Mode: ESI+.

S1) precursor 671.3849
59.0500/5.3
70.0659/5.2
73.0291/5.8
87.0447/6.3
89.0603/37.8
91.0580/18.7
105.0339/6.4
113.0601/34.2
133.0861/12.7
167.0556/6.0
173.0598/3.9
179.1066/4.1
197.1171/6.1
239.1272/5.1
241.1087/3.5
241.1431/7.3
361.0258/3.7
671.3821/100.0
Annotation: Fragments with one fitting formula: 113.0601 C6H9O2+, 89.0603 C4H9O2+, 87.0447 C4H7O2+, 73.0291 C3H5O2+, 70.0659 C4H8N+, 59.0500 C3H7O+. Retention time: 5.4 min.

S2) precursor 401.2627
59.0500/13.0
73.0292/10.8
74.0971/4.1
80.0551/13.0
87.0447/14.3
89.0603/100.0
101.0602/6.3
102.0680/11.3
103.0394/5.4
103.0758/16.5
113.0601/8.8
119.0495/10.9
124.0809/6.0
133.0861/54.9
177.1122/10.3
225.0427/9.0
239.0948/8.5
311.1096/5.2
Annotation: Fragments with one fitting formula: 113.0601 C6H9O2+, 103.0758 C5H11O2+, 103.0394 C4H7O3+, 101.0602 C5H9O2+, 89.0603 C4H9O2+, 87.0447 C4H7O2+, 73.0292 C3H5O2+, 59.0500 C3H7O+. Retention time: 5.3 min.

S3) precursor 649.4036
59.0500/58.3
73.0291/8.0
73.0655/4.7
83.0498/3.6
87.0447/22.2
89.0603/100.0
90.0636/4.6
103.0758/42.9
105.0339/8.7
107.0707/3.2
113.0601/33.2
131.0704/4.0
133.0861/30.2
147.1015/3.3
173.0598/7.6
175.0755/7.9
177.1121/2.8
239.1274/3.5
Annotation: Fragments with one fitting formula: 113.0601 C6H9O2+, 103.0758 C5H11O2+, 89.0603 C4H9O2+, 87.0447 C4H7O2+, 73.0291 C3H5O2+, 59.0500 C3H7O+. Retention time: 5.4 min.

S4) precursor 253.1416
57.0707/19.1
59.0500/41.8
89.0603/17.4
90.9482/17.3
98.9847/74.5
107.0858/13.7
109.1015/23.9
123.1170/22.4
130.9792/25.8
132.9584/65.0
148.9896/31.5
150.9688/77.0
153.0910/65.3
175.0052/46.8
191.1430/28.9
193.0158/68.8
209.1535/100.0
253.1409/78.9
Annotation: Fragments with one fitting formula: 123.1170 C9H15+, 109.1015 C8H13+, 89.0603 C4H9O2+, 59.0500 C3H7O+, 57.0707 C4H9+. Retention time: 5.3 min.

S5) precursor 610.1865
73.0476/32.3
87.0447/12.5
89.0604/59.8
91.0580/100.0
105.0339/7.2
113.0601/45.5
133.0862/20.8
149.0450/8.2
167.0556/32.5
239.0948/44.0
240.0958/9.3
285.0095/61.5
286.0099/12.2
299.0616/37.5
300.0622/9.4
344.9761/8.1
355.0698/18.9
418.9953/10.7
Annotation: Fragments with one fitting formula: 149.0450 C5H9O5+, 113.0601 C6H9O2+, 89.0604 C4H9O2+, 87.0447 C4H7O2+. Retention time: 5.4 min.

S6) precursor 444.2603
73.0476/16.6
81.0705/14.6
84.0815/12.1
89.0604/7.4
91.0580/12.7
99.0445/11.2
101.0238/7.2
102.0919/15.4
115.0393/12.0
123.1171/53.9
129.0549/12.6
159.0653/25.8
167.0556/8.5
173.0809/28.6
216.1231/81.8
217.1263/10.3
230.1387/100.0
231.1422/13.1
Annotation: Fragments with one fitting formula: 129.0549 C6H9O3+, 123.1171 C9H15+, 115.0393 C5H7O3+, 102.0919 C5H12NO+, 101.0238 C4H5O3+, 99.0445 C5H7O2+, 89.0604 C4H9O2+, 84.0815 C5H10N+, 81.0705 C6H9+. Retention time: 5.3 min.

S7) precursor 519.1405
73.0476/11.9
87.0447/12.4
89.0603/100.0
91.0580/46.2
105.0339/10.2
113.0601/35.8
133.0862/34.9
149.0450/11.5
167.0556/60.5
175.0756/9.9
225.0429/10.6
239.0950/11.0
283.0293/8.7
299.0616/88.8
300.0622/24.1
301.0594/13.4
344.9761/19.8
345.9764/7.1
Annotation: Likely metal adduct ion. Retention time: 5.3 min.

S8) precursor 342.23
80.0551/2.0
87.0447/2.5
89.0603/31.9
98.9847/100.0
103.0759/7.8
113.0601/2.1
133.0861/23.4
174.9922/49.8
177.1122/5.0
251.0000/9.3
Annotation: Fragments with one fitting formula: 103.0759 C5H11O2+, 89.0603 C4H9O2+. Retention time: 5.4 min.

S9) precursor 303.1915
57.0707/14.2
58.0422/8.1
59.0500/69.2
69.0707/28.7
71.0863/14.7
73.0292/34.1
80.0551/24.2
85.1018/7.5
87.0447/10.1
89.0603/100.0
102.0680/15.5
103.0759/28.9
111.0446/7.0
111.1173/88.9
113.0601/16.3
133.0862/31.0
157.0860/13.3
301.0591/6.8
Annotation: Fragments with one fitting formula: 113.0601 C6H9O2+, 111.1173 C8H15+, 111.0446 C6H7O2+, 103.0759 C5H11O2+, 89.0603 C4H9O2+, 87.0447 C4H7O2+, 85.1018 C6H13+, 73.0292 C3H5O2+, 71.0863 C5H11+, 69.0707 C5H9+, 59.0500 C3H7O+. Retention time: 5.2 min.

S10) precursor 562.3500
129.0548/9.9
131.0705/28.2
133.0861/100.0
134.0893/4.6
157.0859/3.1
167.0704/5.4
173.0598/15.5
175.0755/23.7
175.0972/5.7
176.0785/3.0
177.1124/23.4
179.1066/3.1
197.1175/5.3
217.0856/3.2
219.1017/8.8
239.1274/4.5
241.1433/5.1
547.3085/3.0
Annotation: Fragments with one fitting formula: 131.0705 C6H11O3+, 129.0548 C6H9O3+. Retention time: 5.3 min.

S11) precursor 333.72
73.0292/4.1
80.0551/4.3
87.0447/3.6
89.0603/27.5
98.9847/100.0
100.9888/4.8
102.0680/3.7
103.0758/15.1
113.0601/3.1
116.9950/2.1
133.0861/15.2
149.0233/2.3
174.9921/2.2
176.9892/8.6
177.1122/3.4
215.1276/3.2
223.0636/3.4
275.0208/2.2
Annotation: Fragments with one fitting formula: 103.0758 C5H11O2+, 89.0603 C4H9O2+. Retention time: 5.4 min.

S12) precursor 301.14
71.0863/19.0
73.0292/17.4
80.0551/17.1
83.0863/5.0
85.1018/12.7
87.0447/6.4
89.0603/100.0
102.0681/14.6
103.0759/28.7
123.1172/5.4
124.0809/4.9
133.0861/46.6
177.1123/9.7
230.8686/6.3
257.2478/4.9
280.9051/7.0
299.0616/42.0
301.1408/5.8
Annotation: Fragments with one fitting formula: 123.1172 C9H15+, 103.0759 C5H11O2+, 89.0603 C4H9O2+, 87.0447 C4H7O2+, 85.1018 C6H13+, 73.0292 C3H5O2+, 71.0863 C5H11+. Retention time: 5.3 min.

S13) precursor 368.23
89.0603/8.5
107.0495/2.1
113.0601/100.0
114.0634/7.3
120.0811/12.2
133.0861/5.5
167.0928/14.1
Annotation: Fragments with one fitting formula: 120.0811 C8H10N+, 113.0601 C6H9O2+, 89.0603 C4H9O2+. Retention time: 5.3 min.

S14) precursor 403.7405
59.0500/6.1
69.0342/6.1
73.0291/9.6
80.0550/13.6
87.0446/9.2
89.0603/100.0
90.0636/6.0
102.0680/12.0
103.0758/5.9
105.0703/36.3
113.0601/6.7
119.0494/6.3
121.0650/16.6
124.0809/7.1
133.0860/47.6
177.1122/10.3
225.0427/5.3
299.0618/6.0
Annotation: Fragments with one fitting formula: 121.0650 C8H9O+, 113.0601 C6H9O2+, 105.0703 C8H9+, 103.0758 C5H11O2+, 89.0603 C4H9O2+, 87.0446 C4H7O2+, 73.0291 C3H5O2+, 69.0342 C4H5O+, 59.0500 C3H7O+. Retention time: 5.3 min.

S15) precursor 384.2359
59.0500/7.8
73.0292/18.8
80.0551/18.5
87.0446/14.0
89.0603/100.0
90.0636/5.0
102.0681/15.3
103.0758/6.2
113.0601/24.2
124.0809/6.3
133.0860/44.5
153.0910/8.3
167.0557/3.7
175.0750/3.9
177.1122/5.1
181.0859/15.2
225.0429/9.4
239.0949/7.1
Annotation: Fragments with one fitting formula: 113.0601 C6H9O2+, 103.0758 C5H11O2+, 89.0603 C4H9O2+, 87.0446 C4H7O2+, 73.0292 C3H5O2+, 59.0500 C3H7O+. Retention time: 5.3 min.

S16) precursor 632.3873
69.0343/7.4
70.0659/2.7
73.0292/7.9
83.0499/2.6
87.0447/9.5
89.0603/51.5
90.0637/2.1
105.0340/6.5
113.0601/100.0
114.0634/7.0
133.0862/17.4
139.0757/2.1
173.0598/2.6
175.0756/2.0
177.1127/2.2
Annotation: Fragments with one fitting formula: 113.0601 C6H9O2+, 89.0603 C4H9O2+, 87.0447 C4H7O2+, 73.0292 C3H5O2+, 69.0343 C4H5O+. Retention time: 5.3 min.

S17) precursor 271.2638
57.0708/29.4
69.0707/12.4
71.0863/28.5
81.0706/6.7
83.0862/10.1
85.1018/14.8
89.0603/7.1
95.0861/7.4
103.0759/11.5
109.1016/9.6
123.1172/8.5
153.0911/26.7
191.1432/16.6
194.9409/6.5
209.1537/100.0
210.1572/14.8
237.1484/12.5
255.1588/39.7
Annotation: Fragments with one fitting formula: 103.0759 C5H11O2+, 89.0603 C4H9O2+, 85.1018 C6H13+, 83.0862 C6H11+, 71.0863 C5H11+, 69.0707 C5H9+. Retention time: 5.4 min.

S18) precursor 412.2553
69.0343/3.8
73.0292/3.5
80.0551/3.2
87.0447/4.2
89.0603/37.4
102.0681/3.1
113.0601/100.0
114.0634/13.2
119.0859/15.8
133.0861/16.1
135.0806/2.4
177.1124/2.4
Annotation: Fragments with one fitting formula: 119.0859 C9H11+, 113.0601 C6H9O2+, 89.0603 C4H9O2+. Retention time: 5.4 min.

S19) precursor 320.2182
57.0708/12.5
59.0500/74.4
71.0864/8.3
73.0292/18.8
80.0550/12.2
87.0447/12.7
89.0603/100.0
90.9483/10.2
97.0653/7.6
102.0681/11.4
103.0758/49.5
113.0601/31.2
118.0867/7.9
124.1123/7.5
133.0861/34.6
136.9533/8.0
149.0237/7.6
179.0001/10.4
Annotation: Fragments with one fitting formula: 124.1123 C8H14N+, 118.0867 C5H12NO2+, 113.0601 C6H9O2+, 103.0758 C5H11O2+, 97.0653 C6H9O+, 89.0603 C4H9O2+, 87.0447 C4H7O2+, 73.0292 C3H5O2+, 71.0864 C5H11+, 59.0500 C3H7O+. Retention time: 5.3 min.

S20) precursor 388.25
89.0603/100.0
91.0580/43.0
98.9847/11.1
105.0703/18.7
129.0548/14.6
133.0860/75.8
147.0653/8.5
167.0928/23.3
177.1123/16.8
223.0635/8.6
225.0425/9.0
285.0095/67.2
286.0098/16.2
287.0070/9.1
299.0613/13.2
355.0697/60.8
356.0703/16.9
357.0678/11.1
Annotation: Reads as magnesium adduct ion (MgC14H37N4O5Na+). Retention time: 5.3 min.

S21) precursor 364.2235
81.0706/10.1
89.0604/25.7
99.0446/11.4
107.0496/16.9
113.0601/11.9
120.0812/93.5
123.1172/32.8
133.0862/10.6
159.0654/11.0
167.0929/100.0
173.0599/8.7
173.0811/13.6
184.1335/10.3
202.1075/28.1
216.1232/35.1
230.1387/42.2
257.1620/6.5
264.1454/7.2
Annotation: Fragments with one fitting formula: 123.1172 C9H15+, 120.0812 C8H10N+, 113.0601 C6H9O2+, 107.0496 C7H7O+, 99.0446 C5H7O2+, 89.0604 C4H9O2+, 81.0706 C6H9+. Retention time: 5.4 min.

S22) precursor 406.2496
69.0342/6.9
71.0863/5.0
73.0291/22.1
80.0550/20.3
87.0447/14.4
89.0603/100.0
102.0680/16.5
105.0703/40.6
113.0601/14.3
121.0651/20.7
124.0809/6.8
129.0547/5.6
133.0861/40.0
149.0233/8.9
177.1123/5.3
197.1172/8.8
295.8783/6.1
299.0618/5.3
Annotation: Fragments with one fitting formula: 121.0651 C8H9O+, 113.0601 C6H9O2+, 105.0703 C8H9+, 89.0603 C4H9O2+, 87.0447 C4H7O2+, 73.0291 C3H5O2+, 69.0342 C4H5O+. Retention time: 5.4 min.

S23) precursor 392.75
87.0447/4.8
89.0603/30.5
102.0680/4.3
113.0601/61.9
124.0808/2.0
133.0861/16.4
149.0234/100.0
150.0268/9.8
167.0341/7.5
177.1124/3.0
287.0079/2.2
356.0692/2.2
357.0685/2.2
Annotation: Fragments with one fitting formula: 113.0601 C6H9O2+, 89.0603 C4H9O2+. Retention time: 5.3 min.

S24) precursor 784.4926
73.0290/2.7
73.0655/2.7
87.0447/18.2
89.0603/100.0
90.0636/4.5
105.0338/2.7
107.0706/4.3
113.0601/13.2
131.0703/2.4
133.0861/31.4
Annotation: Fragments with one fitting formula: 113.0601 C6H9O2+, 89.0603 C4H9O2+, 87.0447 C4H7O2+. Retention time: 5.3 min.

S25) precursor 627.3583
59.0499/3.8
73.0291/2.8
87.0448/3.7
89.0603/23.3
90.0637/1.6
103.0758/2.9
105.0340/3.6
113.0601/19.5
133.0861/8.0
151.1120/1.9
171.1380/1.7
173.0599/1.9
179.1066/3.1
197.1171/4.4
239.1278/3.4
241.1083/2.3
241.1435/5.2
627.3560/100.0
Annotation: Fragments with one fitting formula: 113.0601 C6H9O2+, 103.0758 C5H11O2+, 89.0603 C4H9O2+, 87.0448 C4H7O2+, 73.0291 C3H5O2+, 59.0499 C3H7O+. Retention time: 5.2 min.

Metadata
Species: Entotheonella (enriched from Theonella swinhoei)
Mass spectrometer: Q Exactive
Title: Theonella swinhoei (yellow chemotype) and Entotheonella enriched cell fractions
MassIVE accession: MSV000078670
